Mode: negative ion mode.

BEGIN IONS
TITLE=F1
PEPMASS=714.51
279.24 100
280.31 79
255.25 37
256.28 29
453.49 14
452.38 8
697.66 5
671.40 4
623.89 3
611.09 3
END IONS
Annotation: Tentative composition C39H73NO8P-.

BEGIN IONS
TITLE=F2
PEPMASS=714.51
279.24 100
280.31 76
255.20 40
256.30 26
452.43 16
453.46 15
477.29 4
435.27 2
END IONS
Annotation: Tentative composition C39H73NO8P-.

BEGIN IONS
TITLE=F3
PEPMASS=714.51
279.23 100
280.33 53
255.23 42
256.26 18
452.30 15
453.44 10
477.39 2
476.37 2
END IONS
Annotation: Ion C39H73NO8P-, likely [M-H]- of C39H74NO8P; structure open. Likely class: Glycerophospholipids. Estimated probability 0.83.

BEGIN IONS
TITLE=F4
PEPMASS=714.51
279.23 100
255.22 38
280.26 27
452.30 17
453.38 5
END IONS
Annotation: Tentative composition C39H73NO8P-.

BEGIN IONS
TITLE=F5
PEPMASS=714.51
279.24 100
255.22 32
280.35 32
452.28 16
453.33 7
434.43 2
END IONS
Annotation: Tentative composition C39H73NO8P-.

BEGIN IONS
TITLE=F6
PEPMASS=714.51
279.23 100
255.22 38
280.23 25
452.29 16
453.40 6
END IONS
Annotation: A weak lead: PE 34:2, C39H74NO8P, [M-H]-. Estimated probability 0.67.

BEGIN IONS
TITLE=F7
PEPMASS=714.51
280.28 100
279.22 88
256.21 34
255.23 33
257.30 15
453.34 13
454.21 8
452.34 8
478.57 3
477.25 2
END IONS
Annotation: Tentative composition C39H73NO8P-. This scan alone may not settle the call.

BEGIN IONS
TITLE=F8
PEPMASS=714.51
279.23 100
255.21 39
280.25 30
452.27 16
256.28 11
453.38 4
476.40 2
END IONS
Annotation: Tentative composition C39H73NO8P-.

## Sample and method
Mass spectrometer: LTQ-FT
